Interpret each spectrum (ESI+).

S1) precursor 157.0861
Mz 157.087 Int 10.1 "C8H13O3+ (precursor)"
Mz 139.076 Int 4.2 "C8H11O2+ loss of H2O"
Mz 133.975 Int 4.2
Mz 126.063 Int 6.8
Mz 125.060 Int 100.0 "C7H9O2+ loss of CH4O"
Mz 125.002 Int 5.3
Mz 116.002 Int 2.5
Mz 115.964 Int 13.8
Mz 107.049 Int 2.2
Mz 98.068 Int 3.2
Mz 97.991 Int 2.2
Mz 97.065 Int 73.6 "C6H9O+ loss of C2H4O2"
Mz 83.049 Int 3.2
Mz 81.070 Int 2.4
Mz 79.054 Int 8.2 "C6H7+ loss of C2H6O3"
Mz 74.938 Int 3.9
Mz 69.070 Int 3.5
Mz 56.965 Int 8.1
Annotation?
C8H13O3+; most likely C8H12O3 as [M+H]+. No structure assigned. Eluted at 62 s.

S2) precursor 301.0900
Mz 301.089 Int 76.3 "C12H14N4NaO4+ (precursor)"
Mz 185.042 Int 22.3 "C6H7N3O4+•"
Mz 179.070 Int 86.8 "C10H11O3+"
Mz 151.039 Int 100.0 "C8H7O3+"
Mz 144.044 Int 5.2 "C9H6NO+"
Mz 140.061 Int 6.1
Mz 139.037 Int 55.7 "C5H8NaO3+"
Mz 89.023 Int 6.4 "C3H5O3+"
Mz 74.984 Int 5.6 "C3NaO+"
Mz 70.065 Int 5.1 "C4H8N+"
Mz 61.949 Int 4.4
Annotation?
Ion formula probably C12H14N4NaO4+. Another ion of the same compound would help confirm this. Eluted at 52 s.

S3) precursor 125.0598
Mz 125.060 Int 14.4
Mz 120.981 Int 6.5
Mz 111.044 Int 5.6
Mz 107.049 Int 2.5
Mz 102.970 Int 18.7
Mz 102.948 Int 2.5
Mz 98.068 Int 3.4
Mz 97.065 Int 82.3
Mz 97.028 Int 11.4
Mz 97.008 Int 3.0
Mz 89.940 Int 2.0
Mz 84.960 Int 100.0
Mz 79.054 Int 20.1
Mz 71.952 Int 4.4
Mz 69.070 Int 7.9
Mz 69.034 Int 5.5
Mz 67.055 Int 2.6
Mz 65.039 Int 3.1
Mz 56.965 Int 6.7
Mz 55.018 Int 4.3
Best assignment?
Composition C7H9O2+; not identified further. Eluted at 64 s.

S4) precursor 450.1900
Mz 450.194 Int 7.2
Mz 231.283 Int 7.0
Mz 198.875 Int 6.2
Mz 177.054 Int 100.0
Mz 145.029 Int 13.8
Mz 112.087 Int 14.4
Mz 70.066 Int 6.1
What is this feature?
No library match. Ranked ion formulas (unconfirmed): C18H32N3O8S+ (80% of fragment height). Fragments with one fitting formula: 70.066 C4H8N+. Eluted at 48 s.

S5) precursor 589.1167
Mz 589.121 Int 21.6 "C22H30KO16+ (precursor)"
Mz 545.129 Int 19.9 "C21H30KO14+ loss of CO2"
Mz 505.217 Int 10.1
Mz 485.295 Int 6.9
Mz 405.670 Int 6.2
Mz 390.082 Int 5.9
Mz 388.200 Int 6.3
Mz 331.165 Int 5.8
Mz 314.880 Int 6.3
Mz 177.055 Int 100.0 "C10H9O3+"
Mz 149.907 Int 5.0
Mz 94.054 Int 5.0
What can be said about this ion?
C22H30KO16+; most likely C22H30O16 as [M+K]+. No structure assigned. Another ion of the same compound would help confirm this. Eluted at 31 s.

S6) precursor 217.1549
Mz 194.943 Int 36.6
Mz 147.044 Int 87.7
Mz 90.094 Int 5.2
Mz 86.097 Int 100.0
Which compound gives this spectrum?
Composition C10H21N2O3+; not identified further. A better scan would help confirm this. Much of the strong signal is not assigned to this ion. Eluted at 74 s.

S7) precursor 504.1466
Mz 357.092 Int 4.2 "C14H17N2O9+"
Mz 343.114 Int 6.7 "C14H19N2O8+"
Mz 277.103 Int 13.4 "C10H17N2O7+"
Mz 259.092 Int 11.3 "C10H15N2O6+"
Mz 245.077 Int 9.2 "C9H13N2O6+"
Mz 241.082 Int 5.7 "C10H13N2O5+"
Mz 228.050 Int 10.3 "C9H10NO6+"
Mz 214.071 Int 34.7 "C9H12NO5+"
Mz 210.040 Int 4.7 "C9H8NO5+"
Mz 200.055 Int 4.2 "C8H10NO5+"
Mz 196.061 Int 17.2 "C9H10NO4+"
Mz 182.045 Int 6.5 "C8H8NO4+"
Mz 168.066 Int 51.0 "C8H10NO3+"
Mz 164.034 Int 4.9 "C8H6NO3+"
Mz 150.055 Int 4.7 "C8H8NO2+"
Mz 148.060 Int 45.3 "C5H10NO4+"
Mz 136.039 Int 9.4 "C7H6NO2+"
Mz 130.050 Int 100.0 "C5H8NO3+"
Mz 102.055 Int 72.5 "C4H8NO2+"
Mz 99.008 Int 4.1 "C4H3O3+"
Mz 85.029 Int 2.5
Mz 84.045 Int 90.4 "C4H6NO+"
What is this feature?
C19H26N3O13+; most likely C19H25N3O13 as [M+H]+. No structure assigned. Eluted at 29 s.
Candidates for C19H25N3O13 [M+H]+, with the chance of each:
O=C(O)C=CC(=O)NC(CCC(=O)NC(CCC(=O)NC(CCC(=O)O)C(=O)O)C(=O)O)C(=O)O (in silico) 18%
none of these 82%

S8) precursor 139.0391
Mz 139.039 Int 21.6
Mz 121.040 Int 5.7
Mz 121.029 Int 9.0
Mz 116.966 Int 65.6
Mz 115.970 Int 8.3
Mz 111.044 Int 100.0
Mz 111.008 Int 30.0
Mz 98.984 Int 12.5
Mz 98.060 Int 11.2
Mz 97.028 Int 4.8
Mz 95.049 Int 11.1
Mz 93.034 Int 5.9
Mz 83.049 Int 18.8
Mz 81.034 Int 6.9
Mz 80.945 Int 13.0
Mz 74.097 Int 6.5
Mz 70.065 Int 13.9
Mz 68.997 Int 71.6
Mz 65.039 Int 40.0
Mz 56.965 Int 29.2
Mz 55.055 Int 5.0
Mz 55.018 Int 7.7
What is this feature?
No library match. Formula: undetermined. Losses from the precursor: CO to 111.044, C2H4 to 111.008, CO2 to 95.049, C2H2O3 to 65.039. Fragments with one fitting formula: 111.044 C6H7O2+, 111.008 C5H3O3+, 95.049 C6H7O+, 93.034 C6H5O+, 83.049 C5H7O+, 81.034 C5H5O+, 65.039 C5H5+, 55.018 C3H3O+. Eluted at 33 s.

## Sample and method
Source given for the study: C57BL/6N
Mass spectrometer: Q Exactive
Time: pre sleep deprivation
Material: rodent bedding
Method: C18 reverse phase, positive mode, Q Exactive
Extract: methanol-water (1:1)
Latitude and longitude as deposited: 42.06 N, 87.67 W
Study: ONR Primary - Stool
